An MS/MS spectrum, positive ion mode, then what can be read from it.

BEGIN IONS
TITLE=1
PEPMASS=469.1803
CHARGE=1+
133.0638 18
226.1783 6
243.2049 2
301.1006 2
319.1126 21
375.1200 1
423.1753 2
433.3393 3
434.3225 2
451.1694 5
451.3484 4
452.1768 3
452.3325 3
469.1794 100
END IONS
Likely formula C24H30O8 ([M+Na]+, ion C24H30NaO8+). (p = 0.77). Elutes at 9.0 min.
Peaks: 469.1794: C24H30NaO8+ precursor; 452.1768: C24H29NaO7+•; 451.1694: C24H28NaO7+ (H2O lost); 423.1753: C23H28NaO6+ (CH2O2 lost); 319.1126: C15H20NaO6+; 133.0638: C9H9O+

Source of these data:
Organism or sample type: Homo sapiens
Instrument: LTQ Orbitrap Velos
Study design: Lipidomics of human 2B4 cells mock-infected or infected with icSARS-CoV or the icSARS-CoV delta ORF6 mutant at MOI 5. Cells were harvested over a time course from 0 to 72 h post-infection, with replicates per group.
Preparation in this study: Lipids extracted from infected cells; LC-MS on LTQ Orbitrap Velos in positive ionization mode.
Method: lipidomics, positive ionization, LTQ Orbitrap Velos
Dose: MOI 5
Treatment: mock infection
Strain: 2B4
Material: cells
Time: 0 h post-infection
Study: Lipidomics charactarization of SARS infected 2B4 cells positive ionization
